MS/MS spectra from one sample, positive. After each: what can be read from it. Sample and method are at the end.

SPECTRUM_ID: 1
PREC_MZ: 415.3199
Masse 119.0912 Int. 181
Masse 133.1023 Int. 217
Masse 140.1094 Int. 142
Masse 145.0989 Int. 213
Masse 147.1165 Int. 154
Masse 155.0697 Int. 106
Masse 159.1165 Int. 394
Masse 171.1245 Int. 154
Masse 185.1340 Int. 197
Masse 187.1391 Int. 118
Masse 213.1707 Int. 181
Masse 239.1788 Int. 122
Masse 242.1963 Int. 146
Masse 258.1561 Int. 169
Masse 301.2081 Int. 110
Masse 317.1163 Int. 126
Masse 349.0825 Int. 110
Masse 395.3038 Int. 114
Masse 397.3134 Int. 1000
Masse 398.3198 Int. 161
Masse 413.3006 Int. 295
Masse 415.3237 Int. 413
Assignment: Tentative composition C27H43O3+. It comes off at 4.3 min.

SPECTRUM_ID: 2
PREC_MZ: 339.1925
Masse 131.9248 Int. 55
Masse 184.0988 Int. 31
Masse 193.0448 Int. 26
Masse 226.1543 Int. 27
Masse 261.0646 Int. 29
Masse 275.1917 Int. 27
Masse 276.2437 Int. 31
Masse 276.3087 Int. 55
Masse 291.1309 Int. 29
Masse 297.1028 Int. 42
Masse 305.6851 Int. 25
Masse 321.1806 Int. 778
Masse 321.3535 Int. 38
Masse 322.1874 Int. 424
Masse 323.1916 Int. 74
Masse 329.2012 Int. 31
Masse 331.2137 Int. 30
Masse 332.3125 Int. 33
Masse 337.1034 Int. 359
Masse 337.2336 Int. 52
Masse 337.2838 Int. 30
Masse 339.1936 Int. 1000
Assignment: Tentative composition C20H28NaO3+. It comes off at 4.3 min.
Ranked candidates for C20H28O3 [M+Na]+: CC(C)(O)c1ccc2c(c1)CCC1C(C)(C(=O)O)CCCC21C (25%); CC(C)c1ccc2c(c1)C(O)CC1C(C)(C(=O)O)CCCC21C (6%); something else (69%)
Peaks: 321.1806 C20H26NaO2+ (H2O lost); 322.1874 C20H27NaO2+•; 339.1936 C20H28NaO3+ precursor

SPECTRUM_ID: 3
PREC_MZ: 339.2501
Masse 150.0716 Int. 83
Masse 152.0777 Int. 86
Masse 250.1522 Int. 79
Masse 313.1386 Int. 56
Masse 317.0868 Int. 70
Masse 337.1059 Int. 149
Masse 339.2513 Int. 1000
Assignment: Tentative composition C18H36NaO4+. This ion alone may not settle the call. It comes off at 4.4 min.

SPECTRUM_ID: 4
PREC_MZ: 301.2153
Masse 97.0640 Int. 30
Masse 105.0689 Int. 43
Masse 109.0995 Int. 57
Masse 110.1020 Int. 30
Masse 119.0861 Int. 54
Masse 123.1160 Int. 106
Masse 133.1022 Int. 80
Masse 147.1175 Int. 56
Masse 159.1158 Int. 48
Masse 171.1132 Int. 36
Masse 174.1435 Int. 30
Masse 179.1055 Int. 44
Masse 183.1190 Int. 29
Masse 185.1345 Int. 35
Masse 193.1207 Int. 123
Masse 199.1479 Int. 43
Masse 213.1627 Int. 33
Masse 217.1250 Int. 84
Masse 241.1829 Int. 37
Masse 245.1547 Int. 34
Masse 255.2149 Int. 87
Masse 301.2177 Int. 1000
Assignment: Composition C20H29O2+; not identified further. It comes off at 4.7 min.

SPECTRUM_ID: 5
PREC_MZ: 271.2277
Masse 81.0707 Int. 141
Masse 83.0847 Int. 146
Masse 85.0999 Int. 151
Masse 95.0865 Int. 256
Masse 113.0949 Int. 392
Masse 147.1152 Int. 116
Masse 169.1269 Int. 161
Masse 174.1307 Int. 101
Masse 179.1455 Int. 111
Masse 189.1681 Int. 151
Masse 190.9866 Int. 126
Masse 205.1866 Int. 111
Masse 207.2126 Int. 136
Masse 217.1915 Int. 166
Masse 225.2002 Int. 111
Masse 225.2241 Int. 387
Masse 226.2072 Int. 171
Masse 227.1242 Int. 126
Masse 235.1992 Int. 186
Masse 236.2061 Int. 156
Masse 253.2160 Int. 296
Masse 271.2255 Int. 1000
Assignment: Tentative composition C16H31O3+. It comes off at 4.9 min.

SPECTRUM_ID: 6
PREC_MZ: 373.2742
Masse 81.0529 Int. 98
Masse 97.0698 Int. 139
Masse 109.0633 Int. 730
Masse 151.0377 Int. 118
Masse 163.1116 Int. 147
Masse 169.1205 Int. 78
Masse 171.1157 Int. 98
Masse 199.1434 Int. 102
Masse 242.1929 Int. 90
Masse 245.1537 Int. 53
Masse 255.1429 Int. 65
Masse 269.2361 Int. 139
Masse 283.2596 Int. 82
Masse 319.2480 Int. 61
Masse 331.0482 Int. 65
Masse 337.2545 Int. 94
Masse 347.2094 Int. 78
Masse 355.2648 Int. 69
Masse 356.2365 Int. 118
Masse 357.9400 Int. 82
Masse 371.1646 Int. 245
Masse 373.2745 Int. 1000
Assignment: Composition C24H37O3+; not identified further. A better scan would help confirm this. It comes off at 4.9 min.

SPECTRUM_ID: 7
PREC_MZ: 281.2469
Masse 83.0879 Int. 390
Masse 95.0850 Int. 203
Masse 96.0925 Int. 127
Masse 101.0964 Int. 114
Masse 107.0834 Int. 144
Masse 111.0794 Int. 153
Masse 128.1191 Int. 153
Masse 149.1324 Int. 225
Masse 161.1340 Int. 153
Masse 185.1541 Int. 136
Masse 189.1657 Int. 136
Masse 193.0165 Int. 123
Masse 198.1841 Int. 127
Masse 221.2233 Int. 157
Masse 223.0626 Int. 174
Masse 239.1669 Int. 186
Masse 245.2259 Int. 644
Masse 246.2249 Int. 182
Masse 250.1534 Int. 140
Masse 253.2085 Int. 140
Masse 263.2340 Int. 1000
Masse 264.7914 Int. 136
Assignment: Composition C18H33O2+; not identified further. It comes off at 5.0 min.

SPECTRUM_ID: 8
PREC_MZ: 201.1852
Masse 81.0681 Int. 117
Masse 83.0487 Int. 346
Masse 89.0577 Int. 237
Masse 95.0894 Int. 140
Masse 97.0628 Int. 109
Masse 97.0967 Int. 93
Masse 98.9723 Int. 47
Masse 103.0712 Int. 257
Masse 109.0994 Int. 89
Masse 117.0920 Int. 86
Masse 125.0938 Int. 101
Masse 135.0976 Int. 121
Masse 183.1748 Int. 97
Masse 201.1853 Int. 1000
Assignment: Composition C12H25O2+; not identified further. A better scan would help confirm this. It comes off at 5.2 min.

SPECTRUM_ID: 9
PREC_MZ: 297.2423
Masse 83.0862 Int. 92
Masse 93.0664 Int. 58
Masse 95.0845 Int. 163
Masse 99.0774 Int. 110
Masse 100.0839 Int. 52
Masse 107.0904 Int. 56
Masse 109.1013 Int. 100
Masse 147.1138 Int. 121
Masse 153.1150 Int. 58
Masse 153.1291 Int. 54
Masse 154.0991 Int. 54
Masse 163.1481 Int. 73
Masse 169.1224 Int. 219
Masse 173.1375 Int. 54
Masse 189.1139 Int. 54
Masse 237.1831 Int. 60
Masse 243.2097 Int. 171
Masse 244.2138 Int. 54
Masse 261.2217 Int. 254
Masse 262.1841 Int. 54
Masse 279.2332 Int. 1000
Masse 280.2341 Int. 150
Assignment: Composition C18H33O3+; not identified further. It comes off at 5.3 min.

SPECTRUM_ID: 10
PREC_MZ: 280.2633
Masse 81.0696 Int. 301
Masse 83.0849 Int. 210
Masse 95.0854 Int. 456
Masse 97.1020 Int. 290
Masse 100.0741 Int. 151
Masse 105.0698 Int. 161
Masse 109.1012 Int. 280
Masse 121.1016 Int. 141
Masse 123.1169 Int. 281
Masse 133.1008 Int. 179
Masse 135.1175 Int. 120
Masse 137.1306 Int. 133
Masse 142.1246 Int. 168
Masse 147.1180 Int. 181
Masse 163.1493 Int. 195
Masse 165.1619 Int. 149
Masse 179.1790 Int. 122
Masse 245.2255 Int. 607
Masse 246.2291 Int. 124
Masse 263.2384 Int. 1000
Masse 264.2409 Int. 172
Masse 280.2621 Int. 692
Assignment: Composition C18H34NO+; not identified further. It comes off at 5.8 min.
Peaks: 81.0696 C6H9+ (C12H25NO lost); 83.0849 C6H11+ (C12H23NO lost); 95.0854 C7H11+ (C11H23NO lost); 97.1020 C7H13+ (C11H21NO lost); 105.0698 C8H9+ (C10H25NO lost); 109.1012 C8H13+ (C10H21NO lost); 121.1016 C9H13+ (C9H21NO lost); 123.1169 C9H15+ (C9H19NO lost); 133.1008 C10H13+ (C8H21NO lost); 135.1175 C10H15+ (C8H19NO lost); 179.1790 C13H23+ (C5H11NO lost); 245.2255 C18H29+ (H2O + NH3 lost); 280.2621 C18H34NO+ precursor

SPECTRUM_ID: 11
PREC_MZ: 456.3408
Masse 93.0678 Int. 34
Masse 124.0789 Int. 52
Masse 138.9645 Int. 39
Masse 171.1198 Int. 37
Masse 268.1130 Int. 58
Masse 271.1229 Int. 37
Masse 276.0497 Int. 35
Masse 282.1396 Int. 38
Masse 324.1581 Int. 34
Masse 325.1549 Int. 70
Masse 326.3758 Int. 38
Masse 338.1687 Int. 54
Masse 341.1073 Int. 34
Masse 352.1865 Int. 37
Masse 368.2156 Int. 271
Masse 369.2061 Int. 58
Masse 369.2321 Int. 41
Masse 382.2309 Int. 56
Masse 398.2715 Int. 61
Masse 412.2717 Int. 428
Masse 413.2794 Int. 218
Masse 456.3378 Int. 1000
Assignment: Likely ethyl violet, CCN(CC)c1ccc(C(=C2C=CC(=[N+](CC)CC)C=C2)c2ccc(N(CC)CC)cc2)cc1 (C31H42N3, [M]+). A better scan would help confirm this. It comes off at 5.9 min.
Ranked candidates for C31H42N3 [M]+: ethyl violet, CCN(CC)c1ccc(C(=C2C=CC(=[N+](CC)CC)C=C2)c2ccc(N(CC)CC)cc2)cc1 (78%); something else (22%)
Peaks: 271.1229 C19H15N2+ (C12H27N lost); 369.2321 C26H29N2+ (C5H13N lost); 398.2715 C28H34N2+•; 412.2717 C28H34N3+ (C3H8 lost); 413.2794 C28H35N3+•; 456.3378 C31H42N3+ precursor

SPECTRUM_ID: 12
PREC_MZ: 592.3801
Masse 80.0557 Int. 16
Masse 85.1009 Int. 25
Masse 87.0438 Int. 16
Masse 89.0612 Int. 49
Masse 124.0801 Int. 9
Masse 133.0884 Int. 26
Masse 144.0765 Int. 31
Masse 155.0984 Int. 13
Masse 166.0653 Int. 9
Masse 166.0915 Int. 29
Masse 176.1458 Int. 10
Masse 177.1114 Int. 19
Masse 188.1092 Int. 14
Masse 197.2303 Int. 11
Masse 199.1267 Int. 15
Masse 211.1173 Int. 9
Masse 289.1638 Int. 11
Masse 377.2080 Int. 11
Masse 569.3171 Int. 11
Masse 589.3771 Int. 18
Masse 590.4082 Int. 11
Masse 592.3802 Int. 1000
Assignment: Low-mass fragments fit 87.0438 C4H7O2+, 85.1009 C6H13+. Formula: undetermined. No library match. It comes off at 6.2 min.

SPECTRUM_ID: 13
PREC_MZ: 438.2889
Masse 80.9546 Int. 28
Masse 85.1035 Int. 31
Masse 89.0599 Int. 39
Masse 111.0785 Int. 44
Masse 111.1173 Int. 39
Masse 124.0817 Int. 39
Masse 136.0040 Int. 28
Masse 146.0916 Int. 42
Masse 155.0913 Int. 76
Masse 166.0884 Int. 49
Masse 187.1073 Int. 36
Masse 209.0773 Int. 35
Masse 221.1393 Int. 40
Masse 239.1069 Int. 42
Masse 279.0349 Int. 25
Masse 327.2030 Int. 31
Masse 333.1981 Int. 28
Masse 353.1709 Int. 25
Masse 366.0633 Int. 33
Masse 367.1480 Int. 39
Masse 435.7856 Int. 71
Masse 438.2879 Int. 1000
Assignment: Low-mass fragments fit 146.0916 C5H12N3O2+, 111.1173 C8H15+, 89.0599 C4H9O2+. Often a marker: 89.0599 (polyethylene glycol unit); isomers are possible. Formula: undetermined. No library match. It comes off at 6.3 min.

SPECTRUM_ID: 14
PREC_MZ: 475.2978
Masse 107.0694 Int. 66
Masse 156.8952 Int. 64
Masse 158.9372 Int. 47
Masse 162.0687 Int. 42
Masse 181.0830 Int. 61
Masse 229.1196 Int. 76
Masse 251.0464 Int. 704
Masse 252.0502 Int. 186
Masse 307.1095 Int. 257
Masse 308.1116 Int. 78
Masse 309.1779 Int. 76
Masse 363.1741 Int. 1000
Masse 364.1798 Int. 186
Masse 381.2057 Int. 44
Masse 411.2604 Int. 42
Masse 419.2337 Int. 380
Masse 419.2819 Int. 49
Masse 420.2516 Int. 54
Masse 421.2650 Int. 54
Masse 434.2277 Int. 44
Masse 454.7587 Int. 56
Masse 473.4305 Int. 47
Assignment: Composition C28H44O4P+; not identified further. A better scan would help confirm this. It comes off at 6.3 min.

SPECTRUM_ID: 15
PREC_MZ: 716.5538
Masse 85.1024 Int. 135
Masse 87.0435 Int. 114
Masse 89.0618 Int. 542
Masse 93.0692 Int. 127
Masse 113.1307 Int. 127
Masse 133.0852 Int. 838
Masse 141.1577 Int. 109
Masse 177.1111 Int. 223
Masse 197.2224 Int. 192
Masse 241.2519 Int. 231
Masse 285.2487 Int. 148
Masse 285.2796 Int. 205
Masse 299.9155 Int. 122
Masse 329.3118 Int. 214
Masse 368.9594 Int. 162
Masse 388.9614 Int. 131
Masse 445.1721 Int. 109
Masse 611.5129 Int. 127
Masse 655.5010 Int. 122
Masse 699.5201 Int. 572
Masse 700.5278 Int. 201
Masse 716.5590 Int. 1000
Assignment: Low-mass fragments fit 93.0692 C7H9+, 87.0435 C4H7O2+. Formula: undetermined. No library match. It comes off at 6.4 min.

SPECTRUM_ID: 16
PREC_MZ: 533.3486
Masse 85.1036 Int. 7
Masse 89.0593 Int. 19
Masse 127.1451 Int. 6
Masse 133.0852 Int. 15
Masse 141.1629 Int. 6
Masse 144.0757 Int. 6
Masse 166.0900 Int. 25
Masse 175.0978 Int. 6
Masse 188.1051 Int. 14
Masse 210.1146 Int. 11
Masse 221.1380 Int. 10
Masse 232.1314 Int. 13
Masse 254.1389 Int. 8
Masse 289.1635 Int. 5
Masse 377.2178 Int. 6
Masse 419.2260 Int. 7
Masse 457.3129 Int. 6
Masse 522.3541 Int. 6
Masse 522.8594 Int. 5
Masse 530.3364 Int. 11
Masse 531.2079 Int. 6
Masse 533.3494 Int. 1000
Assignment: Low-mass fragments fit 144.0757 C5H10N3O2+, 141.1629 C10H21+, 89.0593 C4H9O2+. Often a marker: 89.0593 (polyethylene glycol unit); isomers are possible. Formula: undetermined. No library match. It comes off at 6.6 min.

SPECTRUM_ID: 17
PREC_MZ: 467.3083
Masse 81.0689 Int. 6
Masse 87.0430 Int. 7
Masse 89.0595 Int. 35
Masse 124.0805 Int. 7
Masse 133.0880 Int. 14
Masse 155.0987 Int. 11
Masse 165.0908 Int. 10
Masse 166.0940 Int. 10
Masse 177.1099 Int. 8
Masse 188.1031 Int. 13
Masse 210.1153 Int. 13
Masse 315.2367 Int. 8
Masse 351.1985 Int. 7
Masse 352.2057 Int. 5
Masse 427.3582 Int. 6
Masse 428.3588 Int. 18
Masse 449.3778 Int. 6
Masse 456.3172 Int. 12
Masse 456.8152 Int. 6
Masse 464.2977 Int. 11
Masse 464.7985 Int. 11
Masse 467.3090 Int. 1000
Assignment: Low-mass fragments fit 89.0595 C4H9O2+, 87.0430 C4H7O2+. Often a marker: 89.0595 (polyethylene glycol unit); isomers are possible. Formula: undetermined. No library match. It comes off at 6.7 min.

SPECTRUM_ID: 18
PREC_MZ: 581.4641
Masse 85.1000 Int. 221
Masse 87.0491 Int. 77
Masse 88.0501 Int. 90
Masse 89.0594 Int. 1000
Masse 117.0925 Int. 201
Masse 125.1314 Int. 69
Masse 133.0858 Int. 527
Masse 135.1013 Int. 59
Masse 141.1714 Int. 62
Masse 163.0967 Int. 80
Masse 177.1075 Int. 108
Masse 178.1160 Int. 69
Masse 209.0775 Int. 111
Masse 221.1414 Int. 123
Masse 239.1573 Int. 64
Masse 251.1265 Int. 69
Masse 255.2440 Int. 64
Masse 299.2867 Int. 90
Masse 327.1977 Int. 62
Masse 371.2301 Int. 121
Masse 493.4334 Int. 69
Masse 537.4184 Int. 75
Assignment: Tentative composition C31H65O9+. It comes off at 6.8 min.
Ranked candidates for C31H64O9 [M+H]+: CCCCCCCCCCCCCCCOCCOCCOCCOCCOCCOCCOCCOCCO (15%); something else (85%)
Peaks: 85.1000 C6H13+; 125.1314 C9H17+; 135.1013 C6H15O3+; 163.0967 C7H15O4+; 251.1265 C14H19O4+

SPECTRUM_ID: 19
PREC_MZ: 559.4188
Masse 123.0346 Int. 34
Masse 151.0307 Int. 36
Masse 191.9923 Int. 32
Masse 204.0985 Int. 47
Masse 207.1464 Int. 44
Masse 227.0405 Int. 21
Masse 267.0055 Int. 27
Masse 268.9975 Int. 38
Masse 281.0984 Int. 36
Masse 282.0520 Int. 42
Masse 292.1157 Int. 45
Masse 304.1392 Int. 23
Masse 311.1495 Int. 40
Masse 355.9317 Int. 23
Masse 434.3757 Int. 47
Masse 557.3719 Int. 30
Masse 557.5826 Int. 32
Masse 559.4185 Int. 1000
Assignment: Tentative composition C29H60NaO8+. This ion alone may not settle the call. It comes off at 6.9 min.

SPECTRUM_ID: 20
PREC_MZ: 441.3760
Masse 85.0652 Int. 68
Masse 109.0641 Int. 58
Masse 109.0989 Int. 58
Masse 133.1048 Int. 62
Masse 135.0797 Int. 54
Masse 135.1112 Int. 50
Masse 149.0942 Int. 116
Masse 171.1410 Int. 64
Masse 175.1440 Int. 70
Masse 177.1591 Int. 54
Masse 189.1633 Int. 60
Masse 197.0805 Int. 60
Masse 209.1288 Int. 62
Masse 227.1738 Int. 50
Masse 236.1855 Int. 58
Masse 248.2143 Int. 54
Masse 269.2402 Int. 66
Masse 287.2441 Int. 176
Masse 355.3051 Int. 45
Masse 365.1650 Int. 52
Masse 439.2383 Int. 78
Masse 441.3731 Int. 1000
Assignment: Tentative composition C30H49O2+. A better scan would help confirm this. It comes off at 7.4 min.

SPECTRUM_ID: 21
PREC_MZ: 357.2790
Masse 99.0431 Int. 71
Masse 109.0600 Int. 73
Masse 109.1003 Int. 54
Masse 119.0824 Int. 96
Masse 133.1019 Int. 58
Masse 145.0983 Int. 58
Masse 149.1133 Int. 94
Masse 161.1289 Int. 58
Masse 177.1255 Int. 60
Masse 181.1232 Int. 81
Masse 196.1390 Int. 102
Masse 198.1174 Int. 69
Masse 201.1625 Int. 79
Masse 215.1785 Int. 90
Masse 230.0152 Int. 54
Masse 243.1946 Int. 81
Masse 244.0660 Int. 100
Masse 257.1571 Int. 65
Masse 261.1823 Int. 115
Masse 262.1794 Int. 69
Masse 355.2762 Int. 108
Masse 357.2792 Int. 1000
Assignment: Tentative composition C24H37O2+. It comes off at 8.3 min.

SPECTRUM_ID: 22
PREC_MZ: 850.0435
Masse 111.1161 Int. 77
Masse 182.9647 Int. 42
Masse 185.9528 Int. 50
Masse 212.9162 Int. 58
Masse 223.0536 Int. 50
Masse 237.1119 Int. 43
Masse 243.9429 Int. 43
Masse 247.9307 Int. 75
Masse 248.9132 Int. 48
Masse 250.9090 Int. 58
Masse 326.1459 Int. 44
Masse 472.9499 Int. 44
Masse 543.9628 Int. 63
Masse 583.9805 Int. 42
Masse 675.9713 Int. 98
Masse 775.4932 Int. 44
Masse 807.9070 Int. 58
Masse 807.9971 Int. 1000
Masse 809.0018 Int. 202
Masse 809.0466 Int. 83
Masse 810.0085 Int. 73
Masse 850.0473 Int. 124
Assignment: Losses from the precursor: C3H6 to 807.9971. Low-mass fragments fit 111.1161 C8H15+. Formula: undetermined. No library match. It comes off at 8.6 min.

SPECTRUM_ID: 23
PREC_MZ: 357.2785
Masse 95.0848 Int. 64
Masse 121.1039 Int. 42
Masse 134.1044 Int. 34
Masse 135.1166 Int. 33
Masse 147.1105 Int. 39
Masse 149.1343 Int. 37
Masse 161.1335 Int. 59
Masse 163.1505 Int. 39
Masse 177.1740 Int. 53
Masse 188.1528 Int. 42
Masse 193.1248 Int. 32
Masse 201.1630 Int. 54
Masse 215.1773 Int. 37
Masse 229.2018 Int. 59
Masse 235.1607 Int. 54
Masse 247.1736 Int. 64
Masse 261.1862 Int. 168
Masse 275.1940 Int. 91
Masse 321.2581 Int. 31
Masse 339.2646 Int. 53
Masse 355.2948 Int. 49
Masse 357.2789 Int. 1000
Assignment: Composition C24H37O2+; not identified further. It comes off at 9.2 min.
